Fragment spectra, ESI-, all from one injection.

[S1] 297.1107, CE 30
79.9565 24
116.9286 41
124.0068 999 C2H6NO3S- (C8H15NO3 lost)
Interpretation: Tentative composition C10H21N2O6S-. Observed at 4.7 min.

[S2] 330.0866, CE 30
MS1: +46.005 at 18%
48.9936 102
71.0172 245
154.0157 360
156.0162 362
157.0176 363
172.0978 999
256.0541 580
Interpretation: Small ions: 154.0157 C6H4NO4-. Formula: undetermined. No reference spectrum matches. Observed at 4.7 min.

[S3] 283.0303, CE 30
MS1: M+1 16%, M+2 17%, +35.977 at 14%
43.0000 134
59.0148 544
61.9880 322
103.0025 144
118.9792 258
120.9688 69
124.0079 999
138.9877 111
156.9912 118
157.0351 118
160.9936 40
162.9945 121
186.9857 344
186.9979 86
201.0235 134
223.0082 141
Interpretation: Small ions: 103.0025 C3H3O4-, 59.0148 C2H3O2-. Formula: undetermined. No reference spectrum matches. Observed at 4.7 min.

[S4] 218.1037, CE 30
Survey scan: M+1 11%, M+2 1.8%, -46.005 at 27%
59.0147 999 C2H3O2- (C7H13NO3 lost)
Interpretation: The ion is C9H16NO5-. Observed at 4.8 min.

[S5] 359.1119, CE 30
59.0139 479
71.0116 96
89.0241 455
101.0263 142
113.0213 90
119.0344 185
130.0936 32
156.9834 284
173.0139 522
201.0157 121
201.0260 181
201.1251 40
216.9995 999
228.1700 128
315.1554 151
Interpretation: Small ions: 89.0241 C3H5O3-, 59.0139 C2H3O2-. Often a marker: 89.0241 (lactate); isomers are possible. Formula: undetermined. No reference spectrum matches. The spectrum may be mixed. Observed at 4.8 min.

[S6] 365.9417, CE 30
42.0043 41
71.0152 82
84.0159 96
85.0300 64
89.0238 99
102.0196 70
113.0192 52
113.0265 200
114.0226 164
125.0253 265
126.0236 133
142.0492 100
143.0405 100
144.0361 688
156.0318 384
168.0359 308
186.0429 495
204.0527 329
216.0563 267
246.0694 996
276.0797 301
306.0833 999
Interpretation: Small ions: 125.0253 C6H5O3-, 102.0196 C3H4NO3-, 89.0238 C3H5O3-, 85.0300 C4H5O2-. Formula: undetermined. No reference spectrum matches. The spectrum may be mixed. Observed at 4.8 min.

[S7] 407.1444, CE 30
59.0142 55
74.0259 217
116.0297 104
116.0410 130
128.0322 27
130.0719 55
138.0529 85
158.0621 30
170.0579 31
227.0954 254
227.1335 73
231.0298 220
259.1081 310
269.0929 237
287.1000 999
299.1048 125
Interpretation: Small ions: 74.0259 C2H4NO2-, 59.0142 C2H3O2-. Often a marker: 74.0259 (glycinate); isomers are possible. Formula: undetermined. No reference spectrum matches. Observed at 4.8 min.

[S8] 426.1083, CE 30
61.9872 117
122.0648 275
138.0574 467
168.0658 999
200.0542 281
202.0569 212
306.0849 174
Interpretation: Formula: undetermined. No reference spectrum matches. Observed at 4.9 min.

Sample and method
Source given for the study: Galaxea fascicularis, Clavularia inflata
Mass spectrometer: ABI Sciex 6600 TripleTOF
Preparation in this study: Frozen holobiont ground, extracted with methanol/acetonitrile/water (2:2:1), dried, reconstituted in acetonitrile/water; HILIC (BEH Amide) LC-MS/MS on TripleTOF 6600, IDA, positive and negative modes.
Material: whole coral holobiont
Treatment: heat stress (33 °C)
Method: HILIC, negative mode
Time: 72 h
Study: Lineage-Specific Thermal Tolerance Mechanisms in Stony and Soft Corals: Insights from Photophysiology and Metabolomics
